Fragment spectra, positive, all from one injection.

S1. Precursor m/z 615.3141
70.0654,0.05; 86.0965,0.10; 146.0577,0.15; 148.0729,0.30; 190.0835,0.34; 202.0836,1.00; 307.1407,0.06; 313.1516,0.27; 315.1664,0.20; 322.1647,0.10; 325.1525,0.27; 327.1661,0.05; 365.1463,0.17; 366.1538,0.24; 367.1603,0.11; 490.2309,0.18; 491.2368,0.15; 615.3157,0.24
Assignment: Tentatively Urobilinogen, CCC1=C(C)C(Cc2[nH]c(Cc3[nH]c(CC4NC(=O)C(C)=C4CC)c(C)c3CCC(=O)O)c(CCC(=O)O)c2C)NC1=O (C33H44N4O6, [M+Na]+). (p = 0.67). Retention 232 s.
Peaks:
- 615.3157 C33H44N4NaO6+ (precursor)
- 491.2368 C26H34N3NaO5+•
- 490.2309 C26H33N3NaO5+ (loss of C7H11NO)
- 327.1661 C14H23N4O5+
- 325.1525 C17H22N2NaO3+
- 322.1647 C17H24NO5+
- 315.1664 C13H23N4O5+
- 202.0836 C10H13NNaO2+
- 190.0835 C9H13NNaO2+
- 148.0729 C7H11NNaO+
- 146.0577 C7H9NNaO+
- 86.0965 C5H12N+
- 70.0654 C4H8N+
Chance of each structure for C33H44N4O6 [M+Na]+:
- Urobilinogen, CCC1=C(C)C(Cc2[nH]c(Cc3[nH]c(CC4NC(=O)C(C)=C4CC)c(C)c3CCC(=O)O)c(CCC(=O)O)c2C)NC1=O (67%)
- CCC1=C(C)C(Cc2[nH]c(Cc3[nH]c(CC4NC(=O)C(CC)=C4C)c(C)c3CCC(=O)O)c(CCC(=O)O)c2C)NC1=O (8%)
- something else (25%)

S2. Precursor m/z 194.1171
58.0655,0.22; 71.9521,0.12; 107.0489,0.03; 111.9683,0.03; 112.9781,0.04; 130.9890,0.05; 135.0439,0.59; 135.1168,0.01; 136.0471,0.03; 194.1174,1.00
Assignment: Ion C11H16NO2+, likely [M]+ of C11H16NO2; structure open. (p = 0.81). Retention 234 s.
Peaks:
- 194.1174 C11H16NO2+ (precursor)
- 135.0439 C8H7O2+ (loss of C3H9N)
- 107.0489 C7H7O+ (loss of C4H9NO)
- 58.0655 C3H8N+ (loss of C8H8O2)
Chance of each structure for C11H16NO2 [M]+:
- (4-carboxyphenyl)methyl-trimethylazanium, C[N+](C)(C)Cc1ccc(C(=O)O)cc1 (48%)
- (3-carboxyphenyl)methyl-trimethylazanium, C[N+](C)(C)Cc1cccc(C(=O)O)c1 (3%)
- something else (49%)

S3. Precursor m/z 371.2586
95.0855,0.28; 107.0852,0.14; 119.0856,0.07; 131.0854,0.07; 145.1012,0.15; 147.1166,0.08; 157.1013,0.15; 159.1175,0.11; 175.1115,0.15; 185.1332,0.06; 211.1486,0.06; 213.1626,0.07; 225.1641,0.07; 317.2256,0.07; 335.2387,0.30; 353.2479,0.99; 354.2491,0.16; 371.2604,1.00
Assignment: Neutral losses: H2O to 353.2479, 2 H2O to 335.2387. Low-mass fragments fit 159.1175 C12H15+, 157.1013 C12H13+, 147.1166 C11H15+, 145.1012 C11H13+, 131.0854 C10H11+, 119.0856 C9H11+, 107.0852 C8H11+, 95.0855 C7H11+. Retention 235 s.

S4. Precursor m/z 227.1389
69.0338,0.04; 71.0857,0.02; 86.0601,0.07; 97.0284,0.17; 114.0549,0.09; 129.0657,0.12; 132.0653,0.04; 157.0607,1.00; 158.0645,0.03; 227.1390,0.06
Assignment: Likely pentobarbital, CCCC(C)C1(CC)C(=O)NC(=O)NC1=O (C11H18N2O3, [M+H]+). (p = 0.74). Retention 237 s.
Peaks:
- 227.1390 C11H19N2O3+ (precursor)
- 157.0607 C6H9N2O3+ (*C1(CC)C(=O)NC(=O)NC1=O)
- 129.0657 C5H9N2O2+ (loss of C6H10O)
- 114.0549 C5H8NO2+ (loss of C6H11NO)
- 97.0284 C5H5O2+ (loss of C6H14N2O)
- 86.0601 C4H8NO+ (loss of C7H11NO2)
Chance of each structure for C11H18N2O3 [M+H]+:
- pentobarbital, CCCC(C)C1(CC)C(=O)NC(=O)NC1=O (74%)
- something else (26%)

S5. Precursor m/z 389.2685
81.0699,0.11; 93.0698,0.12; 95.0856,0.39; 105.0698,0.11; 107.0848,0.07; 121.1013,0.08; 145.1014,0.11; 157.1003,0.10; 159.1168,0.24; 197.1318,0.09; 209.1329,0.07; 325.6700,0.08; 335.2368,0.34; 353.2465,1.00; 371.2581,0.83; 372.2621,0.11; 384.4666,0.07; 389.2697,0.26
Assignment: Likely CC(CCC(=O)O)C1CCC2C3C(O)C(O)C4CC(O)CCC4(C)C3CC(O)C12C or a close isomer (C24H40O6, [M+H-2H2O]+). (p = 0.80). Retention 237 s.
Peaks:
- 389.2697 C24H37O4+ (precursor)
- 371.2581 C24H35O3+ (loss of H2O)
- 353.2465 C24H33O2+ (loss of 2 H2O)
- 335.2368 C24H31O+ (loss of 3 H2O)
- 209.1329 C16H17+ (loss of C8H20O4)
- 197.1318 C15H17+ (loss of C9H20O4)
- 159.1168 C12H15+
- 157.1003 C12H13+
- 145.1014 C11H13+
- 121.1013 C9H13+
- 107.0848 C8H11+
- 105.0698 C8H9+
- 95.0856 C7H11+
- 93.0698 C7H9+
- 81.0699 C6H9+
Chance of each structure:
- 3beta,7alpha,12alpha-Trihydroxychol-5-en-24-oic Acid, CC(CCC(=O)O)C1CCC2C3C(O)C=C4CC(O)CCC4(C)C3CC(O)C12C as [M+H-H2O]+ (11%)
- CC(CCC(=O)O)C1CCC2C3C(O)C(O)C4CC(O)CCC4(C)C3CC(O)C12C as [M+H-2H2O]+ (5%)
- CC(CCC(=O)O)C1CCC2C3C(=O)C(O)C4CC(O)CCC4(C)C3CCC12C as [M+H-H2O]+ (4%)
- something else (80%)

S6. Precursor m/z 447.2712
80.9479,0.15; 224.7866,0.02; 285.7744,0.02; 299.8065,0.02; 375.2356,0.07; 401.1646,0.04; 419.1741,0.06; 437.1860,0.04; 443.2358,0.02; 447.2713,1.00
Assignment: Ion formula probably C24H40NaO6+. Another ion of the same compound would help confirm this. Retention 238 s.

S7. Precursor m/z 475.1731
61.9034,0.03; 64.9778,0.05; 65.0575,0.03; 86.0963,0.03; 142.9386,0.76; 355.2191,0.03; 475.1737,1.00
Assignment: Ion formula probably C23H36ClO4S2+. This scan alone may not settle the call. (p = 0.70). Retention 240 s.
Peaks:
- 475.1737 C23H36ClO4S2+ (precursor)
- 142.9386 C2H4ClOS2+

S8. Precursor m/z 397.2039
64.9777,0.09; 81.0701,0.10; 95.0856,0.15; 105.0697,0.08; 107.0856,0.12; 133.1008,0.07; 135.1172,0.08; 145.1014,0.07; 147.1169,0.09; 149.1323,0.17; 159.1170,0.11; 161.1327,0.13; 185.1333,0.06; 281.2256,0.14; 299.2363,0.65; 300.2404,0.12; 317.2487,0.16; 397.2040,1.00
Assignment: Ion C21H33O5S+, likely [M+H]+ of C21H32O5S; structure open. (p = 0.85). Retention 240 s.
Peaks:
- 397.2040 C21H33O5S+ (precursor)
- 317.2487 C21H33O2+ (loss of SO3)
- 299.2363 C21H31O+ (loss of H2O4S)
- 185.1333 C14H17+
- 161.1327 C12H17+
- 159.1170 C12H15+
- 149.1323 C11H17+
- 147.1169 C11H15+
- 145.1014 C11H13+
- 135.1172 C10H15+
- 133.1008 C10H13+
- 107.0856 C8H11+
- 105.0697 C8H9+
- 95.0856 C7H11+
- 81.0701 C6H9+
Chance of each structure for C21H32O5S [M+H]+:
- CC(=O)C1=CCC2C3CCC4CC(OS(=O)(=O)O)CCC4(C)C3CCC12C (in silico) (9%)
- CC(=O)C1CCC2C3CC=C4CCCC(OS(=O)(=O)O)C4(C)C3CCC12C (3%)
- something else (88%)

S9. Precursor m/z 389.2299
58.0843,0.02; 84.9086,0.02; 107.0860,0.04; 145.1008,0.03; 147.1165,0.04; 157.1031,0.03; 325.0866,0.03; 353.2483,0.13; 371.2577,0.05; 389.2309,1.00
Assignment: Ion formula probably C21H34NaO5+. This scan alone may not settle the call. Retention 241 s.

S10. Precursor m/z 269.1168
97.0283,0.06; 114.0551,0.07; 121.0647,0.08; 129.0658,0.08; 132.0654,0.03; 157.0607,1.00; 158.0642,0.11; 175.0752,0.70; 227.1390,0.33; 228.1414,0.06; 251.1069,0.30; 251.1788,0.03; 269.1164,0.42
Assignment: Ion formula C17H17O3+; adduct and structure open. This scan alone may not settle the call. Retention 247 s.

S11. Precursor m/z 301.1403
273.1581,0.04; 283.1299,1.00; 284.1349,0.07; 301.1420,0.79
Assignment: Ion formula probably C16H22NaO4+. This scan alone may not settle the call. (p = 0.86). Retention 249 s.
Peaks:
- 301.1420 C16H22NaO4+ (precursor)
- 283.1299 C16H20NaO3+ (loss of H2O)

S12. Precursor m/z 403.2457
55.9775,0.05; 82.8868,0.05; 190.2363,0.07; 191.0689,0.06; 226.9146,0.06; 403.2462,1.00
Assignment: Ion formula probably C22H36NaO5+. Retention 250 s.

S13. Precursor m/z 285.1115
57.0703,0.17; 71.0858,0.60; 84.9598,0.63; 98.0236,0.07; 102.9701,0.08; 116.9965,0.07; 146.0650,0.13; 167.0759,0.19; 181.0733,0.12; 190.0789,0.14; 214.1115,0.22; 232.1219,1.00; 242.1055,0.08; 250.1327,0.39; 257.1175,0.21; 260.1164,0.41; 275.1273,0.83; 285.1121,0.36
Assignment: Reads as calcium adduct ion (CaC11H21N2O4+). (p = 0.53). Retention 252 s.

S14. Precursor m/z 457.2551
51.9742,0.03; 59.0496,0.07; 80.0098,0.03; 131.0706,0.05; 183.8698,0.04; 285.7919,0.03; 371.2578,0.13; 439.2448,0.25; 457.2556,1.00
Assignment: Ion formula probably C25H38NaO6+. (p = 0.71). Retention 252 s.
Peaks:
- 457.2556 C25H38NaO6+ (precursor)
- 439.2448 C25H36NaO5+ (loss of H2O)
- 371.2578 C24H35O3+ (loss of CH3NaO3)
- 131.0706 C6H11O3+
- 59.0496 C3H7O+

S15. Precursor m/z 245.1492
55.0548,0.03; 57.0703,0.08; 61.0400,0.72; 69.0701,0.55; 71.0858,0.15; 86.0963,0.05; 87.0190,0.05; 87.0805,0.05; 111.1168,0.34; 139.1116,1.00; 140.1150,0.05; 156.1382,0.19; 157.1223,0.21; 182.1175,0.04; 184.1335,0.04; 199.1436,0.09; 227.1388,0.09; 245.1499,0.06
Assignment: Tentatively 2-(carbamoylcarbamoyl)-2-ethyl-3-methylhexanoic acid, CCCC(C)C(CC)(C(=O)O)C(=O)NC(N)=O (C11H20N2O4, [M+H]+). (p = 0.67). Retention 253 s.
Peaks:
- 245.1499 C11H21N2O4+ (precursor)
- 227.1388 C11H19N2O3+ (loss of H2O)
- 199.1436 C10H19N2O2+ (loss of CH2O2)
- 157.1223 C9H17O2+ (loss of C2H4N2O2)
- 156.1382 C9H18NO+ (loss of C2H3NO3)
- 139.1116 C9H15O+ (loss of C2H6N2O3)
- 111.1168 C8H15+ (loss of C3H6N2O4)
- 87.0805 C5H11O+ (loss of C6H10N2O3)
- 87.0190 C2H3N2O2+ (loss of C9H18O2)
- 86.0963 C5H12N+ (loss of C6H9NO4)
- 71.0858 C5H11+ (loss of C6H10N2O4)
- 69.0701 C5H9+ (loss of C6H12N2O4)
- 57.0703 C4H9+ (loss of C7H12N2O4)
Chance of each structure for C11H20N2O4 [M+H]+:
- 2-(carbamoylcarbamoyl)-2-ethyl-3-methylhexanoic acid, CCCC(C)C(CC)(C(=O)O)C(=O)NC(N)=O (67%)
- something else (33%)

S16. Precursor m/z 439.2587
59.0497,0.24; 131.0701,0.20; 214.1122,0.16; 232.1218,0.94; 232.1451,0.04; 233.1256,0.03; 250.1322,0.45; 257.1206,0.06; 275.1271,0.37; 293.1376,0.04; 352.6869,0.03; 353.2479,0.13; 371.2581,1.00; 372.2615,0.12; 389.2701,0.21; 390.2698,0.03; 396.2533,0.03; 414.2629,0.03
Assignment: Low-mass fragments fit 131.0701 C6H11O3+, 59.0497 C3H7O+. Retention 254 s.

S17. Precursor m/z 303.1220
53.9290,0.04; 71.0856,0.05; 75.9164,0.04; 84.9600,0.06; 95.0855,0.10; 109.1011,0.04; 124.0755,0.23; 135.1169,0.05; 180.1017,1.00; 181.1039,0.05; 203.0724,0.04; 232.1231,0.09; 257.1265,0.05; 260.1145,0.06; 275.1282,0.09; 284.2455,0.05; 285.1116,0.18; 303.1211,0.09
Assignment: Neutral losses: H2O to 285.1116. Low-mass fragments fit 135.1169 C10H15+, 124.0755 C7H10NO+, 95.0855 C7H11+, 71.0856 C5H11+. Retention 254 s.

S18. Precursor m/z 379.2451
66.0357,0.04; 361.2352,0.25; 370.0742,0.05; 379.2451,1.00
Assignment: Ion formula probably C20H36NaO5+. (p = 0.85). Retention 255 s.
Peaks:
- 379.2451 C20H36NaO5+ (precursor)
- 361.2352 C20H34NaO4+ (loss of H2O)

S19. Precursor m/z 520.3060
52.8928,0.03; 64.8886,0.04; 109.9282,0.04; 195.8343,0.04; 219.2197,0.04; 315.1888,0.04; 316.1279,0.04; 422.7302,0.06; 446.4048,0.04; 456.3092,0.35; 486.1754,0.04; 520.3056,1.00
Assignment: Ion formula probably C27H47NNaO5S+. This scan alone may not settle the call. (p = 0.82). Retention 261 s.
Peaks:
- 520.3056 C27H47NNaO5S+ (precursor)
- 456.3092 C26H43NNaO4+ (loss of CH4OS)

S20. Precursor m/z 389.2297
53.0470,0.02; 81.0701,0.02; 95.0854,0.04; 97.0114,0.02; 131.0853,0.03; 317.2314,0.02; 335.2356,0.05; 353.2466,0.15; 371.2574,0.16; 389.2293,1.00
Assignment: Ion formula probably C21H34NaO5+. This scan alone may not settle the call. Retention 262 s.

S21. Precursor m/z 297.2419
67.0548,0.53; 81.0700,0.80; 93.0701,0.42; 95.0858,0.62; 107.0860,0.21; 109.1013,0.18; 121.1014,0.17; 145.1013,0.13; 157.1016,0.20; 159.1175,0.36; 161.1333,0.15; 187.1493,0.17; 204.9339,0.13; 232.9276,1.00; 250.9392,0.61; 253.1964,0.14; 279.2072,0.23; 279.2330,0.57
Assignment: Ion formula C18H33O3+; adduct and structure open. (p = 0.97). Retention 262 s.
Peaks:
- 279.2330 C18H31O2+ (loss of H2O)
- 161.1333 C12H17+ (loss of C6H16O3)
- 159.1175 C12H15+ (loss of C6H18O3)
- 157.1016 C12H13+ (loss of C6H20O3)
- 145.1013 C11H13+ (loss of C7H20O3)
- 121.1014 C9H13+ (loss of C9H20O3)
- 109.1013 C8H13+ (loss of C10H20O3)
- 107.0860 C8H11+ (loss of C10H22O3)
- 95.0858 C7H11+
- 93.0701 C7H9+
- 81.0700 C6H9+
- 67.0548 C5H7+

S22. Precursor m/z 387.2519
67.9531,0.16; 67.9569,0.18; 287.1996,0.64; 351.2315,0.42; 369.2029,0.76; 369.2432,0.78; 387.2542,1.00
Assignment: Ion formula C24H35O4+; adduct and structure open. Class: Steroids and steroid derivatives. This scan alone may not settle the call. (p = 0.95). Retention 268 s.
Peaks:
- 387.2542 C24H35O4+ (precursor)
- 369.2432 C24H33O3+ (loss of H2O)
- 351.2315 C24H31O2+ (loss of 2 H2O)
- 287.1996 C19H27O2+ (loss of C5H8O2)

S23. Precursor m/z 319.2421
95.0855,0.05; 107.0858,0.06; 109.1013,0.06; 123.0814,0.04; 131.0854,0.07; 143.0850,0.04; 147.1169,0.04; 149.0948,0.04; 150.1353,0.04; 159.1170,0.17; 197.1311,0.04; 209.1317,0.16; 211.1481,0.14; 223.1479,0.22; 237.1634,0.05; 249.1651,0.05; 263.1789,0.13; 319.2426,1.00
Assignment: Ion formula probably C24H31+. (p = 0.77). Retention 268 s.
Peaks:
- 319.2426 C24H31+ (precursor)
- 263.1789 C20H23+ (loss of C4H8)
- 237.1634 C18H21+ (loss of C6H10)
- 223.1479 C17H19+ (loss of C7H12)
- 211.1481 C16H19+ (loss of C8H12)
- 209.1317 C16H17+ (loss of C8H14)
- 159.1170 C12H15+ (loss of C12H16)
- 147.1169 C11H15+ (loss of C13H16)
- 143.0850 C11H11+ (loss of C13H20)
- 131.0854 C10H11+ (loss of C14H20)
- 109.1013 C8H13+
- 107.0858 C8H11+
- 95.0855 C7H11+

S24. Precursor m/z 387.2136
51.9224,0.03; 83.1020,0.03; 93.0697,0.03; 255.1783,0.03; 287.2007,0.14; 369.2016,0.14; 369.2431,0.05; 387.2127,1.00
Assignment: Ion formula probably C21H32NaO5+. Retention 268 s.

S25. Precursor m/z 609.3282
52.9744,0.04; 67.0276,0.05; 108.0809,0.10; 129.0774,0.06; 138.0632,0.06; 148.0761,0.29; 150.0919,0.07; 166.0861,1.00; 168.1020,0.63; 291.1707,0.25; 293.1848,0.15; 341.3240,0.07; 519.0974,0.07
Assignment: Ion C33H45N4O7+, likely [M+H]+ of C33H44N4O7; structure open. (p = 0.87). Retention 269 s.
Peaks:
- 293.1848 C16H25N2O3+
- 291.1707 C16H23N2O3+
- 168.1020 C9H14NO2+
- 166.0861 C9H12NO2+
- 150.0919 C9H12NO+
- 148.0761 C9H10NO+
- 129.0774 C4H9N4O+
- 108.0809 C7H10N+
Chance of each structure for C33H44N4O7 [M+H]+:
- CCC1=C(C)C(Cc2[nH]c(Cc3[nH]c(CC4NC(=O)C(C)=C4CCO)c(C)c3CCC(=O)O)c(CCC(=O)O)c2C)NC1=O (10%)
- something else (90%)

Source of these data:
Organism: Rattus
MS platform: Q Exactive
Preparation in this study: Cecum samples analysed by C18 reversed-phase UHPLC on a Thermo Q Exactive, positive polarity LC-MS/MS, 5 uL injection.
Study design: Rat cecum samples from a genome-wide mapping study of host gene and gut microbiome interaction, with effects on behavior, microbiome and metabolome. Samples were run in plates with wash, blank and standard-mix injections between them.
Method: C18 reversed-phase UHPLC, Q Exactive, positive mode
Material: cecum
Data set: SEED - Rat Cecum
MassIVE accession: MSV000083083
